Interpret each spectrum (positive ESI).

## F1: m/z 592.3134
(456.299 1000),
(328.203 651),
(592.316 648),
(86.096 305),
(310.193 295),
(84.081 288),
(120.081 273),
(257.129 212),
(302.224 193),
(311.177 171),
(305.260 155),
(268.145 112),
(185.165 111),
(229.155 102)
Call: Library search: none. Formula: undetermined. By mass alone: 120.081 C8H10N+, 86.096 C5H12N+, 84.081 C5H10N+. RT = 5.9 min

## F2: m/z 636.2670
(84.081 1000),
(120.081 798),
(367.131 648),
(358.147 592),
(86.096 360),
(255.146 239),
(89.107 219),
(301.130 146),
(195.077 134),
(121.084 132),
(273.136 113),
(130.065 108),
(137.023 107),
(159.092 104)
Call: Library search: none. Formula: undetermined. By mass alone: 159.092 C10H11N2+, 130.065 C9H8N+, 120.081 C8H10N+, 89.107 C4H13N2+, 86.096 C5H12N+, 84.081 C5H10N+. RT = 5.9 min

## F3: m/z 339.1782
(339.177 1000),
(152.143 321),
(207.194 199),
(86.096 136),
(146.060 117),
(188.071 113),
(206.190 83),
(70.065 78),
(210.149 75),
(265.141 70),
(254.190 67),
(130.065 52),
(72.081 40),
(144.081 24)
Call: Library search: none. Formula: undetermined. By mass alone: 152.143 C10H18N+, 144.081 C10H10N+, 130.065 C9H8N+, 86.096 C5H12N+, 72.081 C4H10N+, 70.065 C4H8N+. RT = 5.9 min

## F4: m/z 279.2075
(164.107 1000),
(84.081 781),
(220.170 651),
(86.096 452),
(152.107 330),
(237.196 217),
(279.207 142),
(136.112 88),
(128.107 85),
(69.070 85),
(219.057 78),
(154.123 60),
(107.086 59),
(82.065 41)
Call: Ion C16H27N2O2+, likely [M+H]+ of C16H26N2O2; structure open. (p = 0.78). RT = 5.9 min.
Peaks:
- 69.070 C5H9+
- 82.065 C5H8N+
- 84.081 C5H10N+
- 86.096 C5H12N+
- 107.086 C8H11+
- 128.107 C7H14NO+
- 136.112 C9H14N+
- 152.107 C9H14NO+
- 154.123 C9H16NO+
- 164.107 C10H14NO+
- 220.170 C14H22NO+
- 237.196 C14H25N2O+
- 279.207 C16H27N2O2+ (precursor)

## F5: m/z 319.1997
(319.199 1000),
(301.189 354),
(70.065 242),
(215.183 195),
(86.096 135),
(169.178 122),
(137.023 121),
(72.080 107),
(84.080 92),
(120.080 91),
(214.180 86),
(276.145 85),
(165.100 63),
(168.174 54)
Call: Ion C16H28N2NaO3+, likely [M+Na]+ of C16H28N2O3; structure open. (p = 0.74). RT = 5.9 min.
Peaks:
- 70.065 C4H8N+
- 72.080 C4H10N+
- 84.080 C5H10N+
- 86.096 C5H12N+
- 120.080 C8H10N+
- 137.023 C7H5O3+
- 165.100 C7H14N2NaO+
- 168.174 C11H22N+
- 214.180 C12H24NO2+
- 276.145 C13H21N2NaO3+•
- 301.189 C16H26N2NaO2+
- 319.199 C16H28N2NaO3+ (precursor)

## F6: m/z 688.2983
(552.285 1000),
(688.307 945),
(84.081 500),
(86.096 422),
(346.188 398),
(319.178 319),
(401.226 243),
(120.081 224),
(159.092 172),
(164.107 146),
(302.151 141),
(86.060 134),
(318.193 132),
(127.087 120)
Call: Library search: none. Formula: undetermined. By mass alone: 164.107 C10H14NO+, 159.092 C10H11N2+, 127.087 C6H11N2O+, 120.081 C8H10N+, 86.096 C5H12N+, 86.060 C4H8NO+, 84.081 C5H10N+. RT = 5.9 min

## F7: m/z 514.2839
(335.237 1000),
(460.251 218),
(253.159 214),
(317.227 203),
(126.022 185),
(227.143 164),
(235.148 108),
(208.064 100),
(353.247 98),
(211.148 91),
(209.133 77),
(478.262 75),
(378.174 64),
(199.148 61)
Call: Tentatively 7-oxo-taurodeoxycholate, CC(CCC(=O)NCCS(=O)(=O)O)C1CCC2C3C(=O)CC4CC(O)CCC4(C)C3CC(O)C12C (C26H43NO7S, [M+H]+). (p = 0.54). RT = 5.9 min.
Candidates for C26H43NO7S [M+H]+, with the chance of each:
- 7-oxo-taurodeoxycholate, CC(CCC(=O)NCCS(=O)(=O)O)C1CCC2C3C(=O)CC4CC(O)CCC4(C)C3CC(O)C12C 54%
- other 46%
Peaks:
- 126.022 C2H8NO3S+
- 199.148 C15H19+
- 208.064 C7H14NO4S+
- 209.133 C16H17+
- 211.148 C16H19+
- 227.143 C16H19O+
- 235.148 C18H19+
- 253.159 C18H21O+
- 317.227 C24H29+
- 335.237 C24H31O+
- 353.247 C24H33O2+
- 460.251 C26H38NO4S+
- 478.262 C26H40NO5S+

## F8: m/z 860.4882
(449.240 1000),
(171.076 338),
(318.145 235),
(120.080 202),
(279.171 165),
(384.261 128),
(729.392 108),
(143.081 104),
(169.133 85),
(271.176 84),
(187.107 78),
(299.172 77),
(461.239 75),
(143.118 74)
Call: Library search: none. Formula: undetermined. By mass alone: 171.076 C7H11N2O3+, 143.081 C6H11N2O2+, 120.080 C8H10N+. RT = 5.9 min

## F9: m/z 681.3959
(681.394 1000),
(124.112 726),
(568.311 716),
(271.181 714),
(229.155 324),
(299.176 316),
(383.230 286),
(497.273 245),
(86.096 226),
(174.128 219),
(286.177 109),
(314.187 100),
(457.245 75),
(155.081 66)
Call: Ion C36H53N6O7+, likely [M+H]+ of C36H52N6O7; structure open. (p = 0.89). RT = 5.9 min.
Peaks:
- 86.096 C5H12N+
- 124.112 C8H14N+
- 155.081 C7H11N2O2+
- 174.128 C12H16N+
- 229.155 C11H21N2O3+
- 271.181 C17H23N2O+
- 286.177 C13H24N3O4+
- 299.176 C18H23N2O2+
- 314.187 C18H24N3O2+
- 383.230 C18H31N4O5+
- 457.245 C24H33N4O5+
- 497.273 C22H37N6O7+
- 568.311 C30H42N5O6+
- 681.394 C36H53N6O7+ (precursor)

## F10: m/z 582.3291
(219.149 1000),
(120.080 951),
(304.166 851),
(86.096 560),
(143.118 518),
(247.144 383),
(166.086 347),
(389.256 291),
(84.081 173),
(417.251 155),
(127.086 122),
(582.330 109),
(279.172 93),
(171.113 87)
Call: Tentative composition C31H44N5O6+. (p = 0.84). RT = 5.9 min.
Peaks:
- 84.081 C5H10N+
- 86.096 C5H12N+
- 120.080 C8H10N+
- 127.086 C6H11N2O+
- 143.118 C7H15N2O+
- 166.086 C9H12NO2+
- 171.113 C8H15N2O2+
- 219.149 C13H19N2O+
- 247.144 C14H19N2O2+
- 304.166 C16H22N3O3+
- 389.256 C21H33N4O3+
- 417.251 C22H33N4O4+
- 582.330 C31H44N5O6+ (precursor)

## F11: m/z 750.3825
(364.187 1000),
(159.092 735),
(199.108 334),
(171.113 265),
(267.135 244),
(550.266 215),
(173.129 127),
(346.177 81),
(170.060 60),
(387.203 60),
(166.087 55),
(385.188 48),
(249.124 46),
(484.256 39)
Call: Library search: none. Formula: undetermined. By mass alone: 173.129 C8H17N2O2+, 171.113 C8H15N2O2+, 166.087 C9H12NO2+, 159.092 C10H11N2+. RT = 5.9 min

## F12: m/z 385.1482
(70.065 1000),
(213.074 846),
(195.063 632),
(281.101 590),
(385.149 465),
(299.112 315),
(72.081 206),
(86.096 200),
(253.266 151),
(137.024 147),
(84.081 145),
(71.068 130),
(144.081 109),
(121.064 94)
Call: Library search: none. Formula: undetermined. By mass alone: 144.081 C10H10N+, 86.096 C5H12N+, 84.081 C5H10N+, 72.081 C4H10N+, 70.065 C4H8N+. RT = 5.9 min

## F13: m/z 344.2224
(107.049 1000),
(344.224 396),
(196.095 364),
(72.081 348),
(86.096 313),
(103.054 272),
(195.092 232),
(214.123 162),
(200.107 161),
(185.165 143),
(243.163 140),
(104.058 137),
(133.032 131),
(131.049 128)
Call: Tentative composition C21H30NO3+. (p = 0.57). RT = 5.9 min.
Peaks:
- 72.081 C4H10N+
- 86.096 C5H12N+
- 103.054 C8H7+
- 107.049 C7H7O+
- 131.049 C9H7O+
- 200.107 C13H14NO+
- 214.123 C14H16NO+
- 243.163 C16H21NO+•
- 344.224 C21H30NO3+ (precursor)

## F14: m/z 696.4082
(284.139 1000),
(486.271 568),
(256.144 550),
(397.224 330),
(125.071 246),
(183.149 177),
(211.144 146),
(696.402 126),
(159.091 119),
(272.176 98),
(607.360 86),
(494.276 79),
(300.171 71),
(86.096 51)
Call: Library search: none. Candidate ion formulas, none certain: C35H58N3O11+ 0.19. By mass alone: 159.091 C10H11N2+, 86.096 C5H12N+. RT = 5.9 min

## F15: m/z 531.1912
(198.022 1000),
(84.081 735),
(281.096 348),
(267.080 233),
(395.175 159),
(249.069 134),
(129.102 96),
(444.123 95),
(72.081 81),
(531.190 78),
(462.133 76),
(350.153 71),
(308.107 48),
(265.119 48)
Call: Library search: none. Candidate ion formulas, none certain: C25H31N4O7S+ 0.10. By mass alone: 129.102 C6H13N2O+, 84.081 C5H10N+, 72.081 C4H10N+. RT = 5.9 min

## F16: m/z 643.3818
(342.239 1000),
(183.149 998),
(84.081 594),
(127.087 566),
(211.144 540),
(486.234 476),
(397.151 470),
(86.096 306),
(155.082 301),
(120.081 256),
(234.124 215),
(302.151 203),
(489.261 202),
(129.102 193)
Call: Tentatively CCC(C)C(NC(=O)C1CCCN1C(=O)C(Cc1ccccc1)NC(=O)C1CCCN1C(=O)CN)C(=O)NC(CC(C)C)C(=O)O or a related isomer (C33H50N6O7, [M+H]+). (p = 0.50). RT = 5.9 min.
Candidates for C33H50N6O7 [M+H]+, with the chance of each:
- CCC(C)C(NC(=O)C1CCCN1C(=O)C(Cc1ccccc1)NC(=O)C1CCCN1C(=O)CN)C(=O)NC(CC(C)C)C(=O)O 13%
- CCC(C)C(NC(=O)C(NC(=O)C1CCCN1C(=O)C(Cc1ccccc1)NC(=O)C1CCCN1C(=O)CN)C(C)CC)C(=O)O 11%
- other 76%
Peaks:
- 84.081 C5H10N+
- 86.096 C5H12N+
- 120.081 C8H10N+
- 127.087 C6H11N2O+
- 129.102 C6H13N2O+
- 155.082 C7H11N2O2+
- 183.149 C10H19N2O+
- 211.144 C11H19N2O2+
- 234.124 C12H16N3O2+
- 302.151 C16H20N3O3+
- 342.239 C17H32N3O4+
- 397.151 C20H21N4O5+
- 486.234 C24H32N5O6+
- 489.261 C26H37N2O7+

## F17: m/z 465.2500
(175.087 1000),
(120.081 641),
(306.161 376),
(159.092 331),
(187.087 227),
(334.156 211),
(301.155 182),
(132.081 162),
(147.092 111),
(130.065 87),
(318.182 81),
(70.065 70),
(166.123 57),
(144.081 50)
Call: Tentatively CCC(C)C(NC(=O)C(Cc1c[nH]c2ccccc12)NC(=O)C(N)Cc1ccccc1)C(=O)O or a related isomer (C26H32N4O4, [M+H]+). (p = 0.52). RT = 6.0 min.
Candidates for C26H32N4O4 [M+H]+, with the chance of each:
- CCC(C)C(NC(=O)C(Cc1c[nH]c2ccccc12)NC(=O)C(N)Cc1ccccc1)C(=O)O 8%
- CC(C)CC(NC(=O)C(Cc1c[nH]c2ccccc12)NC(=O)C(N)Cc1ccccc1)C(=O)O 4%
- other 88%
Peaks:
- 70.065 C4H8N+
- 120.081 C8H10N+
- 130.065 C9H8N+
- 132.081 C9H10N+
- 144.081 C10H10N+
- 147.092 C9H11N2+
- 159.092 C10H11N2+
- 166.123 C10H16NO+
- 175.087 C10H11N2O+
- 187.087 C11H11N2O+
- 301.155 C17H21N2O3+
- 306.161 C19H20N3O+
- 318.182 C17H24N3O3+
- 334.156 C20H20N3O2+

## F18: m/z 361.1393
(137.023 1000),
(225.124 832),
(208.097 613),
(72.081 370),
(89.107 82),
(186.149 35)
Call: Tentative composition C18H21N2O6+. This scan alone may not settle the call. (p = 0.67). RT = 6.0 min.
Peaks:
- 72.081 C4H10N+
- 89.107 C4H13N2+
- 137.023 C7H5O3+
- 208.097 C11H14NO3+
- 225.124 C11H17N2O3+

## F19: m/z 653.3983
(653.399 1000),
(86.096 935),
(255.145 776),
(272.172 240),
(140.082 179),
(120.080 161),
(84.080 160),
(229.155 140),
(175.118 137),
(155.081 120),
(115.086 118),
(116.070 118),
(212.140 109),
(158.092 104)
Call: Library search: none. Formula: undetermined. By mass alone: 158.092 C6H12N3O2+, 155.081 C7H11N2O2+, 140.082 C6H10N3O+, 120.080 C8H10N+, 116.070 C5H10NO2+, 115.086 C5H11N2O+, 86.096 C5H12N+, 84.080 C5H10N+. RT = 6.0 min

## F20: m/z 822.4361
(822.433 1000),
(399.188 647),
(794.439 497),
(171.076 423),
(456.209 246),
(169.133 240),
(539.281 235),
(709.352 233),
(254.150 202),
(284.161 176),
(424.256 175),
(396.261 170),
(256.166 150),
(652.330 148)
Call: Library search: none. Formula: undetermined. Losses from the precursor: CO to 794.439. By mass alone: 171.076 C7H11N2O3+, 169.133 C9H17N2O+. RT = 6.0 min

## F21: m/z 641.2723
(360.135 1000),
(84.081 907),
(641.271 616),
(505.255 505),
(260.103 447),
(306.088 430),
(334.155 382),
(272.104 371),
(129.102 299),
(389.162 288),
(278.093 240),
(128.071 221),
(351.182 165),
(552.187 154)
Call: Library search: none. Candidate ion formulas, none certain: C34H37N6O7+ 0.21; C33H41N2O11+ 0.09. By mass alone: 129.102 C6H13N2O+, 128.071 C6H10NO2+, 84.081 C5H10N+. RT = 6.0 min

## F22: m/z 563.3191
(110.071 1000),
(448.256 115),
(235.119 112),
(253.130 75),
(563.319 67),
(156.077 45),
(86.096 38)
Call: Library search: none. Candidate ion formulas, none certain: C27H43N6O7+ 0.10. By mass alone: 110.071 C5H8N3+. RT = 6.0 min

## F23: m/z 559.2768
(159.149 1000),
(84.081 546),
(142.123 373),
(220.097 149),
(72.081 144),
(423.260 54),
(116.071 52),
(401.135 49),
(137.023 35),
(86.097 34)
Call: Tentative composition C28H39N4O8+. Another ion of the same compound would help confirm this. (p = 0.67). RT = 6.0 min.
Peaks:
- 72.081 C4H10N+
- 84.081 C5H10N+
- 116.071 C5H10NO2+
- 142.123 C8H16NO+
- 159.149 C8H19N2O+
- 220.097 C12H14NO3+
- 401.135 C20H21N2O7+
- 423.260 C21H35N4O5+

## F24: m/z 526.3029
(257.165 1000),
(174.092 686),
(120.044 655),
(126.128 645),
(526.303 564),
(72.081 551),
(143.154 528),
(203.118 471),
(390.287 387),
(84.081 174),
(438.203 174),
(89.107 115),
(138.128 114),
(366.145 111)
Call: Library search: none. Candidate ion formulas, none certain: C28H40N5O5+ 0.19. By mass alone: 143.154 C8H19N2+, 138.128 C9H16N+, 126.128 C8H16N+, 89.107 C4H13N2+, 84.081 C5H10N+, 72.081 C4H10N+. RT = 6.0 min

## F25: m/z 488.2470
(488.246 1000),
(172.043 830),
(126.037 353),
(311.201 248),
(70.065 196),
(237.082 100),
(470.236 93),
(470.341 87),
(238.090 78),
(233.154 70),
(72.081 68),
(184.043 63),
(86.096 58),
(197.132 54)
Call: Tentative composition C31H30N5O+. May be an in-source fragment. RT = 6.0 min

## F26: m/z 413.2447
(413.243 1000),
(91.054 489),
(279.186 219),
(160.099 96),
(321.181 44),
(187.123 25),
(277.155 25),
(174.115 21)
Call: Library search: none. Candidate ion formulas, none certain: C24H33N2O4+ 0.60. Top candidate: [M+H]+ of C24H32N2O4. Under C24H33N2O4+: fragments: 321.181 C17H25N2O4+, 279.186 C19H23N2+, 277.155 C15H21N2O3+, 187.123 C12H15N2+, 91.054 C7H7+. RT = 6.0 min

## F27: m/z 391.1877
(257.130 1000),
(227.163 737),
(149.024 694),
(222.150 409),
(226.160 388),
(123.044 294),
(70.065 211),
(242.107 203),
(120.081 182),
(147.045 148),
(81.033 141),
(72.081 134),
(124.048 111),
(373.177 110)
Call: Tentative composition C20H27N2O6+. This scan alone may not settle the call. (p = 0.86). RT = 6.0 min.
Peaks:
- 70.065 C4H8N+
- 72.081 C4H10N+
- 81.033 C5H5O+
- 120.081 C8H10N+
- 123.044 C7H7O2+
- 147.045 C9H7O2+
- 149.024 C8H5O3+
- 222.150 C13H20NO2+
- 227.163 C13H23O3+
- 257.130 C15H17N2O2+
- 373.177 C20H25N2O5+

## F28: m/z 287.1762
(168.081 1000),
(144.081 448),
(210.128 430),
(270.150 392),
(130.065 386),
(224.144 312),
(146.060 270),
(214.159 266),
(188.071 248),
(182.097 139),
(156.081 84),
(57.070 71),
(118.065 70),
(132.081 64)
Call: Tentatively CCCCCC1NC(C(=O)O)Cc2c1[nH]c1ccccc21 (C17H22N2O2, [M+H]+). (p = 0.69). RT = 6.0 min.
Candidates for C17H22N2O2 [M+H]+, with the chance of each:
- CCCCCC1NC(C(=O)O)Cc2c1[nH]c1ccccc21 69%
- other 31%
Peaks:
- 57.070 C4H9+
- 118.065 C8H8N+
- 130.065 C9H8N+
- 132.081 C9H10N+
- 144.081 C10H10N+
- 146.060 C9H8NO+
- 156.081 C11H10N+
- 168.081 C12H10N+
- 182.097 C13H12N+
- 188.071 C11H10NO2+
- 210.128 C15H16N+
- 214.159 C15H20N+
- 224.144 C16H18N+
- 270.150 C17H20NO2+

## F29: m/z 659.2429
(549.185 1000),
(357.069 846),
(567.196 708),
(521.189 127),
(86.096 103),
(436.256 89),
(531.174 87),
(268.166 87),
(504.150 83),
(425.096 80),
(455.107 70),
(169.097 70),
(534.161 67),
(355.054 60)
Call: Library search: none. Formula: undetermined. By mass alone: 169.097 C8H13N2O2+, 86.096 C5H12N+. RT = 6.0 min

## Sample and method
Organism or sample type: Burkholderia
MS platform: Orbitrap ID-X
Preparation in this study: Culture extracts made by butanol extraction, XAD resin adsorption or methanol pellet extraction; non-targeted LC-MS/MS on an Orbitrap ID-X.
Sample: medium: 2S4G; extract: butanol; method: Orbitrap ID-X LC-MS/MS
Study: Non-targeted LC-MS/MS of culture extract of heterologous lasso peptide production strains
